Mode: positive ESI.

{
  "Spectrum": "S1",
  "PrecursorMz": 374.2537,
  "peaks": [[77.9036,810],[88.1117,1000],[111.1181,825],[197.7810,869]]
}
Best ion formula, uncertain: C19H36NO6+. This scan alone may not settle the call. The spectrum may be mixed. Observed at 779 s. Energy setting: 30.

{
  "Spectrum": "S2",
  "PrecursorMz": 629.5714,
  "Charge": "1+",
  "peaks": [[83.0853,584,"C6H11+"],[97.1006,1000,"C7H13+"],[114.2532,553],[500.7359,584]]
}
Best ion formula, uncertain: C38H77O6+. Observed at 778 s. Energy setting: 30.
Ranked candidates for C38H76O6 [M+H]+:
CCC(C)(OC(C)C(C)(C)CC(C)(C)OCCC(C)(C)OCCOC(=O)C(CC(C)(C)C)C(C)C)C(C)(C)CCOC(C)C (30%)
something else (70%)

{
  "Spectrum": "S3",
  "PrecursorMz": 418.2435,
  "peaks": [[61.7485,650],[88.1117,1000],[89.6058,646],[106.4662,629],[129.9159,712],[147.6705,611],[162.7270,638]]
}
Best ion formula, uncertain: C20H36NO8+. This scan alone may not settle the call. Much of the strong signal is not assigned to this ion. Observed at 779 s. Energy setting: 30.

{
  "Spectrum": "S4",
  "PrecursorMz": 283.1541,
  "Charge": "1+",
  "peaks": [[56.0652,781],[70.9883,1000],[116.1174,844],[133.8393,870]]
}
Ion formula C15H23O5+; adduct and structure open. Possibly formed in the source. Much of the strong signal is not assigned to this ion. The spectrum may be mixed. Observed at 779 s. Energy setting: 30.

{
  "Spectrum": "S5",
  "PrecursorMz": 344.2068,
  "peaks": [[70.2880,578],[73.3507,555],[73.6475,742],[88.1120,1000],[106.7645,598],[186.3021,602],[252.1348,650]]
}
Best ion formula, uncertain: C17H30NO6+. Another ion of the same compound would help confirm this. Much of the strong signal is not assigned to this ion. Observed at 779 s. Energy setting: 30.

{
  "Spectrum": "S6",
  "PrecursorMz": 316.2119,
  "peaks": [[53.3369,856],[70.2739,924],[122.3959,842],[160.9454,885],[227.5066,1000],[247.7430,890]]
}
Best ion formula, uncertain: C16H30NO5+. This scan alone may not settle the call. Much of the strong signal is not assigned to this ion. The spectrum may be mixed. Observed at 779 s. Energy setting: 30.

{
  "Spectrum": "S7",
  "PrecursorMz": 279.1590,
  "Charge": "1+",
  "peaks": [[51.4861,108],[62.8360,114],[66.4829,111],[83.8410,142],[104.6695,130],[149.0228,1000,"C8H5O3+ (loss of C8H18O)"],[248.3958,133]]
}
Ion formula C16H23O4+; adduct and structure open. Likely class: Benzene and substituted derivatives. This scan alone may not settle the call. Observed at 779 s. Energy setting: 30.
Ranked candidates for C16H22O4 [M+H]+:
Diisobutyl phthalate, CC(C)COC(=O)c1ccccc1C(=O)OCC(C)C (23%)
Dibutyl phthalate, CCCCOC(=O)c1ccccc1C(=O)OCCCC (12%)
Octyl hydrogen phthalate, CCCCCCCCOC(=O)c1ccccc1C(=O)O (3%)
2-Methyl butyl propyl phthalate, CCCOC(=O)c1ccccc1C(=O)OCC(C)CC (3%)
something else (59%)

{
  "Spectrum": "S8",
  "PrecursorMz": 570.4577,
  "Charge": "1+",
  "peaks": [[86.8661,204],[89.0596,1000,"C4H9O2+"],[119.9096,224],[133.0857,745,"C6H13O3+"],[177.1132,429],[371.2269,275,"C16H35O9+ (loss of C13H29N)"],[508.8166,231],[525.4968,211]]
}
Ion C29H64NO9+, likely [M+NH4]+ of C29H60O9; structure open. Likely class: Organooxygen compounds. This scan alone may not settle the call. Observed at 779 s. Energy setting: 30.
Ranked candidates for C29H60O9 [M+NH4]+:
CCCCCCCCCCCCCOCCOCCOCCOCCOCCOCCOCCOCCO (29%)
CC(C)CCCCCCCCCCOCCOCCOCCOCCOCCOCCOCCOCCO (4%)
CCCCCCCCCCCCOCC(C)OCCOCCOCCOCCOCCOCCOCCO (3%)
something else (64%)

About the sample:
Species: Caenorhabditis elegans
Acquired on: Thermo Orbitrap ID-X Tribrid
Sample: material: whole worms (day 1 adults); time: day 1 adult; genotype: wild type; method: positive mode lipidomics, C18; medium: NGM plates with OP50, 51 mM NaCl; chromatography: Reversed phase; Thermo Accucore Vanquish C18+ UHPLC (100 x 2.1mm, 1.5um)
Study: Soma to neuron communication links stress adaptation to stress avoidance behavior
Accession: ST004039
